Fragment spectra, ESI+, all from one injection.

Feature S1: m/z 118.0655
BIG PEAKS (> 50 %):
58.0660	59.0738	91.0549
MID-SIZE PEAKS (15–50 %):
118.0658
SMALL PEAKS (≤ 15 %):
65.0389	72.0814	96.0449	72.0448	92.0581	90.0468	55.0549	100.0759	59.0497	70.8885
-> Best ion formula, uncertain: C8H8N+. May be an in-source fragment. Observed at 6.8 min.

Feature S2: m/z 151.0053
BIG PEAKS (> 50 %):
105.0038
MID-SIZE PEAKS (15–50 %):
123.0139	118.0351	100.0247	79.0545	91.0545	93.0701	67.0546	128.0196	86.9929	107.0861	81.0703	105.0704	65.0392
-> No confident match or formula. Observed at 6.3 min.

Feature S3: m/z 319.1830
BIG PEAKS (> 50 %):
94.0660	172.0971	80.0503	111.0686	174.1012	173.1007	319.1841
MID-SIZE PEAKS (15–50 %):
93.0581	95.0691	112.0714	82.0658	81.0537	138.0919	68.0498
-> Fragments with one fitting formula: 138.0919 C8H12NO+, 68.0498 C4H6N+. Observed at 6.4 min.

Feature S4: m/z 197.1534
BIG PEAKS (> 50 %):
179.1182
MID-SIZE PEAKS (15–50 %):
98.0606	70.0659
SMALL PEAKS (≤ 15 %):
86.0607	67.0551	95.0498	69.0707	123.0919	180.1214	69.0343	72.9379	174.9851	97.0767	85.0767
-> Fragments with one fitting formula: 123.0919 C7H11N2+, 95.0498 C6H7O+. Observed at 6.5 min.

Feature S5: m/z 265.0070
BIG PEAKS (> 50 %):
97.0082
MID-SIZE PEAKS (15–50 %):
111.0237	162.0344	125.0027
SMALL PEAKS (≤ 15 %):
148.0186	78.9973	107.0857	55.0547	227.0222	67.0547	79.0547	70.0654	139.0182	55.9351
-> Fragments with one fitting formula: 55.0547 C4H7+. Observed at 6.7 min.

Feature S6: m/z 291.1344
BIG PEAKS (> 50 %):
190.0739 [C10H10N2O2+•]	291.1344 [C15H19N2O4+ (precursor)]
MID-SIZE PEAKS (15–50 %):
205.0970 [C11H13N2O2+ loss of C4H6O2]	162.0427 [C8H6N2O2+•]	87.0443 [C4H7O2+]	189.0661 [C10H9N2O2+ loss of C5H10O2]	276.1112 [C14H16N2O4+•]
SMALL PEAKS (≤ 15 %):
134.0474 [C7H6N2O+•]	161.0711 [C9H9N2O+ loss of C6H10O3]	67.0546 [C5H7+]	72.9376	81.0702 [C6H9+]	113.9639	206.8835
-> Best ion formula, uncertain: C15H19N2O4+. Observed at 6.7 min.

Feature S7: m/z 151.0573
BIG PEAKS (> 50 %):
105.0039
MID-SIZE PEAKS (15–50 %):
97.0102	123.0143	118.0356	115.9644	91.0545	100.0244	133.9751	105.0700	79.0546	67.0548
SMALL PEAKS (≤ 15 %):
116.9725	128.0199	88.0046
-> Fragments with one fitting formula: 105.0700 C8H9+, 91.0545 C7H7+, 79.0546 C6H7+, 67.0548 C5H7+. Possible markers: 91.0545 (benzyl or tropylium). Observed at 6.7 min.

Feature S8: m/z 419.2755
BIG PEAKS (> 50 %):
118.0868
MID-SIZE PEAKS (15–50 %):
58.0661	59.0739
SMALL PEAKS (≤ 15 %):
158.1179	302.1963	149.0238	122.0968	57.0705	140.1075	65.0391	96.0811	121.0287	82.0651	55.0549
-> Candidate ion formulas, none certain: C20H39N2O7+ (score 0.55, explains 65%). If C20H39N2O7+: fragments: 302.1963 C15H28NO5+, 158.1179 C8H16NO2+, 149.0238 C8H5O3+, 118.0868 C5H12NO2+, 58.0661 C3H8N+. Observed at 6.3 min.

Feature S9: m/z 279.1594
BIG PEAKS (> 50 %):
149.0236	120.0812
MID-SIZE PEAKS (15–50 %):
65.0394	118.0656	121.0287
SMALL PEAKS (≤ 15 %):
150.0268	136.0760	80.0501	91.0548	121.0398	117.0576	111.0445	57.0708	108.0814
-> Fragments with one fitting formula: 120.0812 C8H10N+, 118.0656 C8H8N+, 111.0445 C6H7O2+, 108.0814 C7H10N+, 91.0548 C7H7+, 80.0501 C5H6N+. Possible markers: 120.0812 (phenylalanine immonium). Observed at 6.7 min.

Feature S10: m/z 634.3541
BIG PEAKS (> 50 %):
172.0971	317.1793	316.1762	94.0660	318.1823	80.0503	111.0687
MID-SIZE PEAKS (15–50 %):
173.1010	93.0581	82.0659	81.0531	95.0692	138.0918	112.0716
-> Fragments with one fitting formula: 172.0971 C8H14NO3+, 138.0918 C8H12NO+. Observed at 6.4 min.

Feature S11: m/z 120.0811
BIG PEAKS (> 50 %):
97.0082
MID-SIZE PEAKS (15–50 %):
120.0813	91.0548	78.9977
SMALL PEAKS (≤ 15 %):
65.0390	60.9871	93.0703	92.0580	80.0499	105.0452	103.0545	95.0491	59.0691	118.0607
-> Best ion formula, uncertain: C8H10N+. Much of the strong signal is not assigned to this ion. Observed at 6.4 min.

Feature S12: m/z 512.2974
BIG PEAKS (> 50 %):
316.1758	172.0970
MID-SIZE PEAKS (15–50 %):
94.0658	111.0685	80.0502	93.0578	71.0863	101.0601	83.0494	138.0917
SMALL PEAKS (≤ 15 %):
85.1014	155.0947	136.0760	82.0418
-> Fragments with one fitting formula: 172.0970 C8H14NO3+, 138.0917 C8H12NO+, 136.0760 C8H10NO+, 101.0601 C5H9O2+, 94.0658 C6H8N+, 85.1014 C6H13+, 83.0494 C5H7O+, 80.0502 C5H6N+. Candidate ion formulas, none certain: C23H47NO9P+ (score 0.10, explains 92%). Observed at 6.5 min.

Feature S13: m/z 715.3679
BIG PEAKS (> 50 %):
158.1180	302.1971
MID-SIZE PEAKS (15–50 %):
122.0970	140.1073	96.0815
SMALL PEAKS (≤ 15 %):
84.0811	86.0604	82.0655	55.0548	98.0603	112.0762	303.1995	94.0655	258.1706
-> Fragments with one fitting formula: 158.1180 C8H16NO2+, 140.1073 C8H14NO+, 122.0970 C8H12N+, 98.0603 C5H8NO+, 96.0815 C6H10N+, 86.0604 C4H8NO+, 84.0811 C5H10N+, 82.0655 C5H8N+, 55.0548 C4H7+. Observed at 6.3 min.

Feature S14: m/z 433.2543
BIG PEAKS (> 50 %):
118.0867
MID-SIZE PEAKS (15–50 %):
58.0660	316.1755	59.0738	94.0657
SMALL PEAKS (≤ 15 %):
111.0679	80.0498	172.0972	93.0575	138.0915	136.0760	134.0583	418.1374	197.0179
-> Fragments with one fitting formula: 118.0867 C5H12NO2+, 94.0657 C6H8N+, 80.0498 C5H6N+. Candidate ion formulas, none certain: C20H37N2O8+ (score 0.45, explains 69%). Observed at 7.0 min.

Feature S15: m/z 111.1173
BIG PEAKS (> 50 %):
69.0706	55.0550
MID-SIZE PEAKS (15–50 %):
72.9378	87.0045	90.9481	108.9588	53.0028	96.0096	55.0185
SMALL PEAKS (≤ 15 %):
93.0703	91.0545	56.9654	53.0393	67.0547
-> The ion is C8H15+. Observed at 7.0 min.

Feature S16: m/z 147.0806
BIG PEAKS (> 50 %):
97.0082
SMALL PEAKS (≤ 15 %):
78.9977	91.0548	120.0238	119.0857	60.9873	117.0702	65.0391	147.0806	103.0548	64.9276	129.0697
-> The ion is C10H11O+. Much of the strong signal is not assigned to this ion. Observed at 6.6 min.

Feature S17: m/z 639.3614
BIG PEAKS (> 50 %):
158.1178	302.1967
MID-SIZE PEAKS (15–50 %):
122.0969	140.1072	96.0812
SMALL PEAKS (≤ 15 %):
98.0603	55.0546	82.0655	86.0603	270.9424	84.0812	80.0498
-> Fragments with one fitting formula: 158.1178 C8H16NO2+, 140.1072 C8H14NO+, 122.0969 C8H12N+, 98.0603 C5H8NO+, 96.0812 C6H10N+, 86.0603 C4H8NO+, 82.0655 C5H8N+, 55.0546 C4H7+. Candidate ion formulas, none certain: C31H51N4O10+ (score 0.22, explains 96%); C34H52N2NaO8+ (score 0.11, explains 96%). Observed at 6.3 min.

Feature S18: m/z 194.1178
BIG PEAKS (> 50 %):
109.9591	107.0497 [C7H7O+ loss of C4H9NO]	135.0444 [C8H7O2+ loss of C3H9N]
MID-SIZE PEAKS (15–50 %):
163.0395	194.1181 [C11H16NO2+ (precursor)]	58.0656 [C3H8N+ loss of C8H8O2]	79.0544 [C6H7+ loss of C5H9NO2]	95.0493 [C6H7O+ loss of C5H9NO]	91.0545 [C7H7+ loss of C4H9NO2]	108.9614	70.9421
SMALL PEAKS (≤ 15 %):
93.0703 [C7H9+ loss of C4H7NO2]	55.0549 [C4H7+ loss of C7H9NO2]	81.0702 [C6H9+ loss of C5H7NO2]
-> Ion C11H16NO2+, likely [M+H]+ of C11H15NO2; structure open. Observed at 6.3 min.

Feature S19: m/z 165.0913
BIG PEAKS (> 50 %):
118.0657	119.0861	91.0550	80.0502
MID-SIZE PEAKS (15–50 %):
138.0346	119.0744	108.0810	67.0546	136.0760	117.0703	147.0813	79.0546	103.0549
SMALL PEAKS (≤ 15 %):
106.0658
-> Precursor loses H2O to 147.0813, CH2O2 to 119.0861. Fragments with one fitting formula: 136.0760 C8H10NO+, 119.0861 C9H11+, 118.0657 C8H8N+, 117.0703 C9H9+, 108.0810 C7H10N+, 106.0658 C7H8N+, 103.0549 C8H7+, 79.0546 C6H7+, 67.0546 C5H7+. Possible markers: 136.0760 (tyrosine immonium). Observed at 6.6 min.

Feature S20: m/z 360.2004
BIG PEAKS (> 50 %):
156.1021 [C8H14NO2+]	120.0814 [C8H10N+]
MID-SIZE PEAKS (15–50 %):
216.1240 [C10H18NO4+ loss of C7H12O3]	138.0916 [C8H12NO+]	360.2028 [C17H30NO7+ (precursor)]	300.1817 [C15H26NO5+ loss of C2H4O2]	86.0605 [C4H8NO+]	94.0654 [C6H8N+]	198.1128 [C10H16NO3+ loss of C7H14O4]	86.0970 [C5H12N+]
SMALL PEAKS (≤ 15 %):
68.0501 [C4H6N+]	80.0497 [C5H6N+]	108.0812 [C7H10N+]	91.0545 [C7H7+]
-> Best ion formula, uncertain: C17H30NO7+. Observed at 6.8 min.

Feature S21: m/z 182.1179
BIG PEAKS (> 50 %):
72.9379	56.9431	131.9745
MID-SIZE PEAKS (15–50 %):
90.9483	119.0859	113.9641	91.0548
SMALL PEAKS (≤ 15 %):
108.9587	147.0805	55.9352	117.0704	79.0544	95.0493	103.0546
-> Best ion formula, uncertain: C10H16NO2+. This ion alone may not settle the call. Much of the strong signal is not assigned to this ion. Observed at 6.6 min.

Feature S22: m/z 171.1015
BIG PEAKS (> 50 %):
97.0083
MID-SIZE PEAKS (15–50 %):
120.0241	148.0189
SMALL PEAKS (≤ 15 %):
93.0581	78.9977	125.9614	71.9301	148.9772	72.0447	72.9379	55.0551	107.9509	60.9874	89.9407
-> Best ion formula, uncertain: C9H15O3+. The call may need more than this one scan. Much of the strong signal is not assigned to this ion. Observed at 6.8 min.

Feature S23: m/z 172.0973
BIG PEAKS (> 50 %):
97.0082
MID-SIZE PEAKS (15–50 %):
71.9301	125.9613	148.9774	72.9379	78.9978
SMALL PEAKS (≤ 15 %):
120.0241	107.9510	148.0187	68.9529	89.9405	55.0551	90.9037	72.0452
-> Not annotated. Observed at 6.4 min.

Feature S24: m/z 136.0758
BIG PEAKS (> 50 %):
136.0759 [C8H10NO+ (precursor)]	109.0111	94.0657 [C6H8N+ loss of C2H2O]
MID-SIZE PEAKS (15–50 %):
80.0502 [C5H6N+ loss of C3H4O]	91.0550 [C7H7+ loss of CH3NO]	118.0656 [C8H8N+ loss of H2O]	106.0658 [C7H8N+ loss of CH2O]	108.0814 [C7H10N+ loss of CO]	79.0550 [C6H7+ loss of C2H3NO]	95.0498 [C6H7O+ loss of C2H3N]	65.0393 [C5H5+ loss of C3H5NO]	93.0580 [C6H7N+•]	81.0705 [C6H9+ loss of C2HNO]	53.0390 [C4H5+ loss of C4H5NO]
-> The ion is C8H10NO+. Observed at 6.7 min.

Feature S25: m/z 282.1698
BIG PEAKS (> 50 %):
120.0812 [C8H10N+ loss of C7H14O4]
MID-SIZE PEAKS (15–50 %):
103.0544 [C8H7+ loss of C7H17NO4]	81.0700 [C6H9+]
SMALL PEAKS (≤ 15 %):
80.0497 [C5H6N+]	55.0547 [C4H7+]	93.0700 [C7H9+ loss of C8H15NO4]	67.0544 [C5H7+]	91.0544 [C7H7+ loss of C8H17NO4]	79.0549 [C6H7+]	95.0493 [C6H7O+ loss of C9H17NO3]	118.0655 [C8H8N+ loss of C7H16O4]	69.0704 [C5H9+]	95.0860 [C7H11+ loss of C8H13NO4]	150.0267
-> Ion C15H24NO4+, likely [M+H]+ of C15H23NO4; structure open. Observed at 6.3 min.

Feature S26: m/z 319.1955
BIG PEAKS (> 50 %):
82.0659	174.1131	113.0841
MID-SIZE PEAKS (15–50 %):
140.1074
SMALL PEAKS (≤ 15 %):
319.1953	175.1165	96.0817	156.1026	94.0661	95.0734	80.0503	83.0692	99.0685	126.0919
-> Unassigned. Observed at 6.3 min.

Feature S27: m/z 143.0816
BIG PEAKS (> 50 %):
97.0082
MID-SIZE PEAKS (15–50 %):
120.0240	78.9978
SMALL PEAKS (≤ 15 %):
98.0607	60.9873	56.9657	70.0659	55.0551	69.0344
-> Best ion formula, uncertain: C6H11N2O2+. Much of the strong signal is not assigned to this ion. Observed at 6.8 min.

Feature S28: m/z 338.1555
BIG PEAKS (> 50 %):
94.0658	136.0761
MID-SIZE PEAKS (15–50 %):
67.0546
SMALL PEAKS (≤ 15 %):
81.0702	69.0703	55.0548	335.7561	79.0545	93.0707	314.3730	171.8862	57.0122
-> Candidate ion formulas, none certain: C12H24N3O8+ (score 0.72, explains 75%). The first would be C12H23N3O8 as [M+H]+. If C12H24N3O8+: fragment formulas: 136.0761 C8H10NO+, 94.0658 C6H8N+, 93.0707 C7H9+, 81.0702 C6H9+, 79.0545 C6H7+, 69.0703 C5H9+, 67.0546 C5H7+, 55.0548 C4H7+. Observed at 6.4 min.

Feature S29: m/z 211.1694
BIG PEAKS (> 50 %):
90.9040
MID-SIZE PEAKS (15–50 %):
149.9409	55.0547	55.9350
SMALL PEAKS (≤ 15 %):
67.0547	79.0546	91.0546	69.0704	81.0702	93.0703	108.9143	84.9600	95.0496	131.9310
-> Ion C13H23O2+, likely [M+H]+ of C13H22O2; structure open. Much of the strong signal is not assigned to this ion. Observed at 6.3 min.

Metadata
Mass spectrometer: Thermo-Fisher Q-Orbitrap MS/MS
Preparation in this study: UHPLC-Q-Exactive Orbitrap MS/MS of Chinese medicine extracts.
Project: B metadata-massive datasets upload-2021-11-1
